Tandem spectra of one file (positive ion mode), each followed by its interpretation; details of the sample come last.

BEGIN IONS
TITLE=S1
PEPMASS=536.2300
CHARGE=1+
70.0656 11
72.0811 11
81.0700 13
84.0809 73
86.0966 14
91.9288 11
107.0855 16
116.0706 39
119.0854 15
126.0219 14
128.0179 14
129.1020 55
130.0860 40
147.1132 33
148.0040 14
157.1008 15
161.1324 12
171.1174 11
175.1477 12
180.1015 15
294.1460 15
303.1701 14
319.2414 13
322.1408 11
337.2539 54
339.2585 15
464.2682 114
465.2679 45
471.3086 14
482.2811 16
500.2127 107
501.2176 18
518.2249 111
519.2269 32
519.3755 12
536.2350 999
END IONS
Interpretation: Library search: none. Formula: undetermined. Fragments with one fitting formula: 157.1008 C12H13+, 119.0854 C9H11+, 116.0706 C5H10NO2+, 107.0855 C8H11+, 84.0809 C5H10N+. Possible markers: 84.0809 (lysine or pipecolate immonium). RT 3.1 min.

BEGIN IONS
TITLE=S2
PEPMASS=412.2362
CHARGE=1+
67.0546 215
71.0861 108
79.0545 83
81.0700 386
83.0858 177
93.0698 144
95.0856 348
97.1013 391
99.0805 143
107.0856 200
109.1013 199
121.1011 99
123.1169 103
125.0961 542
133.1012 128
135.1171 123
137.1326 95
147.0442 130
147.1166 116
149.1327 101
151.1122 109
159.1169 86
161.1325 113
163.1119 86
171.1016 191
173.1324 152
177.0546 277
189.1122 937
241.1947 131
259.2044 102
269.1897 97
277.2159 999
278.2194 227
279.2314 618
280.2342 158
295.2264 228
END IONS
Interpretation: Ion formula probably C18H38NO7S+. RT 3.1 min.

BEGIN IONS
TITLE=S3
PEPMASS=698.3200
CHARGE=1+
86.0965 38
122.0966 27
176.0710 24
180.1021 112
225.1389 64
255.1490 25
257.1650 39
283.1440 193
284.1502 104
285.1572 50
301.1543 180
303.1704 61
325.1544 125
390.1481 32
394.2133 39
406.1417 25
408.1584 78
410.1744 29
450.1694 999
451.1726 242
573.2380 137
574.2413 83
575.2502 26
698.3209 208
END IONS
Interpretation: Likely formula C35H47N5O8S ([M+H]+, ion C35H48N5O8S+). Likely class: Tetrapyrroles and derivatives. RT 3.1 min.

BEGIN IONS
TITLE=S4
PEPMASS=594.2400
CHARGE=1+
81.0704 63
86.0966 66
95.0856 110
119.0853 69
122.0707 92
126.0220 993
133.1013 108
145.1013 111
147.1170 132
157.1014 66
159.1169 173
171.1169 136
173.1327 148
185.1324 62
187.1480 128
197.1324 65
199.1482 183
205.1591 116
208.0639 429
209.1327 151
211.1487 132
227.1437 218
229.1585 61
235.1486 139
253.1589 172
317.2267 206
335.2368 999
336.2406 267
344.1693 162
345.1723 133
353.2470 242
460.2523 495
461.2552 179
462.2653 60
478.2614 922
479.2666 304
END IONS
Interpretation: Fragments: 460.2523 C22H38NO9+, 335.2368 C24H31O+, 208.0639 C7H14NO4S+, 126.0220 C2H8NO3S+. Likely formula C26H43NO10S2 ([M+H]+, ion C26H44NO10S2+). RT 3.2 min.
Candidates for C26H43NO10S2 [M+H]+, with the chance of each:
0.14 CC(CCC(=O)NCCS(=O)(=O)O)C1CCC2C3C(=O)CC4CC(OS(=O)(=O)O)CCC4(C)C3CC(O)C12C (in silico)
0.86 other

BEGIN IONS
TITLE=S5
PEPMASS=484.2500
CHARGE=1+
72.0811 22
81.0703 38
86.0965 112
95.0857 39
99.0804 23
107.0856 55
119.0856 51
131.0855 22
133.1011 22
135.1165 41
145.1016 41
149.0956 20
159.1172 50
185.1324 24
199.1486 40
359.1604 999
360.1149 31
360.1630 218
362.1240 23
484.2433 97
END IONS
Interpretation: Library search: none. Formula: undetermined. Fragments with one fitting formula: 119.0856 C9H11+, 107.0856 C8H11+, 86.0965 C5H12N+. RT 3.2 min.

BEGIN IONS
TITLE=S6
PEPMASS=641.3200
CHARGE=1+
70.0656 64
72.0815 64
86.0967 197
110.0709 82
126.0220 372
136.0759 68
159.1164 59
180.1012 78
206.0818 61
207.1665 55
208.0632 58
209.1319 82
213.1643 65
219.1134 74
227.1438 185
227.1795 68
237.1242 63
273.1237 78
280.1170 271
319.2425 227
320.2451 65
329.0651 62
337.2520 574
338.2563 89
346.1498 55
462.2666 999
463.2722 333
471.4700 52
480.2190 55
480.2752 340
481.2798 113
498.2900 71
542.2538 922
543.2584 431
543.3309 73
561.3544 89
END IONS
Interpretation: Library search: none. Formula: undetermined. Fragments with one fitting formula: 136.0759 C8H10NO+, 110.0709 C5H8N3+, 86.0967 C5H12N+, 72.0815 C4H10N+, 70.0656 C4H8N+. Possible markers: 86.0967 (leucine or isoleucine immonium). RT 3.2 min.

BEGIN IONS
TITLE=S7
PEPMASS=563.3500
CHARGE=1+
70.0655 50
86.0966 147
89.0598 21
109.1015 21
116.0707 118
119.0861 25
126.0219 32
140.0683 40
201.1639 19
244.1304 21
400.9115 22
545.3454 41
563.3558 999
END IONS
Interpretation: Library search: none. Formula: undetermined. Fragments with one fitting formula: 119.0861 C9H11+, 116.0707 C5H10NO2+, 109.1015 C8H13+, 86.0966 C5H12N+, 70.0655 C4H8N+. Possible markers: 86.0966 (leucine or isoleucine immonium), 70.0655 (proline immonium). RT 3.2 min.

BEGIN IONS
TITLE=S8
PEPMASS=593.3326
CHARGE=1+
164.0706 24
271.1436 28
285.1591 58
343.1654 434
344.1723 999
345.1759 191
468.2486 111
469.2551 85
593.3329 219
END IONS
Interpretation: Main product ions: 468.2486 C26H34N3O5+, 343.1654 C19H23N2O4+, 285.1591 C17H21N2O2+. Likely formula C33H44N4O6 ([M+H]+, ion C33H45N4O6+). RT 3.2 min.
Candidates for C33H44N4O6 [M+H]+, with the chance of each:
0.16 CCC1=C(C)C(Cc2[nH]c(C=C3N=C(CC4NC(=O)C(C)C4CC)C(C)=C3CCC(=O)O)c(CCC(=O)O)c2C)NC1=O (in silico)
0.84 other

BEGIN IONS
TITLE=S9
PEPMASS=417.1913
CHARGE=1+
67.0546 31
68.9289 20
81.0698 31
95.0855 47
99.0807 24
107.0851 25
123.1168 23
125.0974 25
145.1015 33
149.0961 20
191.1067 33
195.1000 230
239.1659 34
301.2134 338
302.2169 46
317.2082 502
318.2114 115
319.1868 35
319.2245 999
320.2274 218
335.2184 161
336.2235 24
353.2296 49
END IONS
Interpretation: Main product ions: 353.2296 C18H34NaO5+, 335.2184 C18H32NaO4+, 319.2245 C18H32NaO3+, 195.1000 C9H16NaO3+, 95.0855 C7H11+. Ion formula probably C18H34NaO7S+. RT 3.2 min.
Candidates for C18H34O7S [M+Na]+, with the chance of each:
0.08 8-(3-octyloxiran-2-yl)-8-sulfooctaneperoxoic acid, CCCCCCCCC1OC1C(CCCCCCC(=O)OO)S(=O)(=O)O
0.07 9-(3-heptyloxiran-2-yl)-9-sulfononaneperoxoic acid, CCCCCCCC1OC1C(CCCCCCCC(=O)OO)S(=O)(=O)O
0.06 10-hydroxy-11-(3-pentyloxiran-2-yl)-9-sulfoundecanoic acid, CCCCCC1OC1CC(O)C(CCCCCCCC(=O)O)S(=O)(=O)O
0.79 other

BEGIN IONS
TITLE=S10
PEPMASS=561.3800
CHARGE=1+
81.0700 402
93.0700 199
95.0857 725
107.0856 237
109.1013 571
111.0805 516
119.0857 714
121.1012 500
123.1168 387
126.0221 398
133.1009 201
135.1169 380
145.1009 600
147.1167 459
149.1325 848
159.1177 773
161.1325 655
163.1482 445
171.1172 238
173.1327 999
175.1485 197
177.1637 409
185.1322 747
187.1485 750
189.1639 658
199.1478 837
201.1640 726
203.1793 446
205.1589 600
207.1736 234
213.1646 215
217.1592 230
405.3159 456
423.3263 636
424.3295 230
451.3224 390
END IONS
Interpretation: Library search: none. Formula: undetermined. Fragments with one fitting formula: 173.1327 C13H17+, 159.1177 C12H15+, 149.1325 C11H17+, 119.0857 C9H11+, 95.0857 C7H11+. RT 3.3 min.

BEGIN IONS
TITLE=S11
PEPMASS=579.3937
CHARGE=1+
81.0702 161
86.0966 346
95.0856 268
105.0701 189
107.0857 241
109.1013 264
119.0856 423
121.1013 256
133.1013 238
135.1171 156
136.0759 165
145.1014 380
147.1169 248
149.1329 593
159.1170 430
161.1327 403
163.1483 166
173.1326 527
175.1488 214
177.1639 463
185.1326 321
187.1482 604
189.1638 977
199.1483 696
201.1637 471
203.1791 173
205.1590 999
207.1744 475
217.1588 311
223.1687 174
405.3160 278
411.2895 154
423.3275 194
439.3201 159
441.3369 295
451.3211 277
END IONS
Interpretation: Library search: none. Formula candidates: C39H51N2O2+ 0.13. Fragments with one fitting formula: 173.1326 C13H17+, 161.1327 C12H17+, 159.1170 C12H15+, 149.1329 C11H17+, 119.0856 C9H11+. RT 3.3 min.

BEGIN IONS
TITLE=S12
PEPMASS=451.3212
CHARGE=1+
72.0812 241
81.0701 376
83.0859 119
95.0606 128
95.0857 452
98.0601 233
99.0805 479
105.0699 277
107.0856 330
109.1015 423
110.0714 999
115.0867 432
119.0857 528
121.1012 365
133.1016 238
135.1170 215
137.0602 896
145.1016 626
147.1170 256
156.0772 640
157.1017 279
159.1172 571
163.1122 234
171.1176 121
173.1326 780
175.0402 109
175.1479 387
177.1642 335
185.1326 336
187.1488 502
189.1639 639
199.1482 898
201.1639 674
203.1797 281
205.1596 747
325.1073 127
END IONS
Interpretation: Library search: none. Formula: undetermined. Fragments with one fitting formula: 173.1326 C13H17+, 159.1172 C12H15+, 145.1016 C11H13+, 119.0857 C9H11+, 95.0857 C7H11+. RT 3.3 min.

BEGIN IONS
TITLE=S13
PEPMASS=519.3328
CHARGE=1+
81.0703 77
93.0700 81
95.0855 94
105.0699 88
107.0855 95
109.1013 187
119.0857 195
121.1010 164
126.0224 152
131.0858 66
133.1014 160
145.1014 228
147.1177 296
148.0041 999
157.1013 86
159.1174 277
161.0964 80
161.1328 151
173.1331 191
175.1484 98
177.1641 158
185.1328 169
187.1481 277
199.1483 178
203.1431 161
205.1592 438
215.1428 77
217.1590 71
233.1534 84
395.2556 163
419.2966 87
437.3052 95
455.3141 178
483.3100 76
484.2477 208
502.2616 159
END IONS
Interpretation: Ion formula probably C30H47O7+. RT 3.3 min.

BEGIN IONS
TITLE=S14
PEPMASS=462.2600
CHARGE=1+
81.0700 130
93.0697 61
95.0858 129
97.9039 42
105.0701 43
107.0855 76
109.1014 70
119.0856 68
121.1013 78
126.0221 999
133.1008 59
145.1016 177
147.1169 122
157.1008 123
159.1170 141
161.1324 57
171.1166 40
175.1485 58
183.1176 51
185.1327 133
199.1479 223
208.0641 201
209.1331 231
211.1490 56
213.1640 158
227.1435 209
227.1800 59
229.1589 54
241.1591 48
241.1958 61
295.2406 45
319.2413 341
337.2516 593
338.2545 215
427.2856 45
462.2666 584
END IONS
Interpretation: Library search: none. Formula candidates: C20H42NNaO7P+ 0.35. Fragments with one fitting formula: 159.1170 C12H15+, 157.1008 C12H13+, 145.1016 C11H13+, 95.0858 C7H11+, 81.0700 C6H9+. RT 3.4 min.

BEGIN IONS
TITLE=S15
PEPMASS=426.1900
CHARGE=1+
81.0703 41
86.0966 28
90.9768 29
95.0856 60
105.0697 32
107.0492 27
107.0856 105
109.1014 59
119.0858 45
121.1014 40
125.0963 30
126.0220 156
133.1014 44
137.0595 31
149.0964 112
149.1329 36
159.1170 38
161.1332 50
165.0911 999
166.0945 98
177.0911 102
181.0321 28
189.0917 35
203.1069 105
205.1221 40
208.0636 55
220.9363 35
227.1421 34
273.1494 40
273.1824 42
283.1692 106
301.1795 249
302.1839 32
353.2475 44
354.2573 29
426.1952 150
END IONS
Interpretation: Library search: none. Formula: undetermined. Fragments with one fitting formula: 161.1332 C12H17+, 149.0964 C10H13O+, 109.1014 C8H13+, 107.0856 C8H11+, 95.0856 C7H11+. RT 3.4 min.

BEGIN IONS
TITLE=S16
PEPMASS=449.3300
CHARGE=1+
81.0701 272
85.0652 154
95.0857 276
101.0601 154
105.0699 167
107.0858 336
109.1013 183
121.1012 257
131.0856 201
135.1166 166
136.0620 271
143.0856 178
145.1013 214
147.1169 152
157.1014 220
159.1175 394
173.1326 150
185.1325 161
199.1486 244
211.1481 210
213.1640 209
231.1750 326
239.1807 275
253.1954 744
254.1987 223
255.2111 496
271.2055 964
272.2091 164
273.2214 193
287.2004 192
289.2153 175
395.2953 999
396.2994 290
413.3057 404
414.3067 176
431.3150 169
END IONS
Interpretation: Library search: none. Formula: undetermined. Fragments with one fitting formula: 159.1175 C12H15+, 121.1012 C9H13+, 107.0858 C8H11+, 95.0857 C7H11+, 81.0701 C6H9+. RT 3.4 min.

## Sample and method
Sample origin: Mus musculus
Acquired on: Q Exactive
Preparation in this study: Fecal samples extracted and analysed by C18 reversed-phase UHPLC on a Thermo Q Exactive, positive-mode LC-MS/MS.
Medium: high-fat diet
Time: day 4 of sleep disruption
Method: C18 RP UHPLC, Q Exactive, positive mode
Material: feces
Latitude and longitude as deposited: 42.06 N, 87.67 W
Treatment: sleep disruption
Strain: C57BL/6N
Dataset: ONR MouseStudy
Accession: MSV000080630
